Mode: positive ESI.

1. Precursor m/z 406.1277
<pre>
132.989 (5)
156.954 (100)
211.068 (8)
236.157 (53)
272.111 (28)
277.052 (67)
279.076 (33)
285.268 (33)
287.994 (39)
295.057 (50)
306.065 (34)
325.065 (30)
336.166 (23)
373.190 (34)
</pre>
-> Best ion formula, uncertain: C23H21ClN3O2+. This scan alone may not settle the call. It comes off at 5.9 min.

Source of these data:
Acquired on: maXis
Material: natural product library compound MLS000863638
Method: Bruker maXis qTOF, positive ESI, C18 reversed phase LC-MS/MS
Run type: standard
Dataset: NIH Natural Products Library
Repository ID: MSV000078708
